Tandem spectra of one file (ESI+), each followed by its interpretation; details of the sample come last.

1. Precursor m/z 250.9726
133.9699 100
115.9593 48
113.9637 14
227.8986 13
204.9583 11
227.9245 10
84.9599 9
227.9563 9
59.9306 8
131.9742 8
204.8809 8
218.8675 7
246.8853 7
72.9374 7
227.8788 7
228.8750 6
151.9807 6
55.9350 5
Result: Reads as inorganic or metal-containing ion. tR 618 s.

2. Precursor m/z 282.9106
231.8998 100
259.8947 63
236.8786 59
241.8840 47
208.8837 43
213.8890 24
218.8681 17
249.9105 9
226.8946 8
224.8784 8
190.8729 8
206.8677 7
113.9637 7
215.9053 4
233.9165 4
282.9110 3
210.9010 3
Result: Reads as inorganic or metal-containing ion. tR 617 s.

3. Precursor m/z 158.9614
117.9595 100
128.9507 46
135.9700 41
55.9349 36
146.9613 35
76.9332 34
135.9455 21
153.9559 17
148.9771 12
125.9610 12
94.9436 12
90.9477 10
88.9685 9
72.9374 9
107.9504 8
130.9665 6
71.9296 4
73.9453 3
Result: Reads as inorganic or metal-containing ion. tR 617 s.

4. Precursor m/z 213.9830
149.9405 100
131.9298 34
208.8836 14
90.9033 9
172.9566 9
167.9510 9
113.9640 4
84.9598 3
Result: Reads as inorganic or metal-containing ion. tR 617 s.

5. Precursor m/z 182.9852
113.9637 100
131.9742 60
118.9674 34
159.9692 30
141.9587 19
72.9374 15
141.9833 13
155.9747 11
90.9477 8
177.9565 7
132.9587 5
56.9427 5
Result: Reads as inorganic or metal-containing ion. tR 618 s.

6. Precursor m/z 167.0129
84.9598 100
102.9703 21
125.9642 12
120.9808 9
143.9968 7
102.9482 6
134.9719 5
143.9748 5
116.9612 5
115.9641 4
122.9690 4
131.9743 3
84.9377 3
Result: Reads as inorganic or metal-containing ion. tR 618 s.

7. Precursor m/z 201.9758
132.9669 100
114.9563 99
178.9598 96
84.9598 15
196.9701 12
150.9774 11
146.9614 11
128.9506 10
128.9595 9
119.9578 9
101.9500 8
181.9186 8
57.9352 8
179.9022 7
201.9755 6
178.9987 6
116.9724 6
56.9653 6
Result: Reads as inorganic or metal-containing ion. tR 617 s.

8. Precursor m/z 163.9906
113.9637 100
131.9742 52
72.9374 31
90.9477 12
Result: Reads as inorganic or metal-containing ion. tR 618 s.

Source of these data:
Organism: Homo sapiens
Acquired on: Q Exactive
Treatment: Rox diet
Material: blood plasma
Clinical group: rheumatoid arthritis
Time: 14 days after diet start
Data set: Pilot Data - Human Rheumatoid arthritis
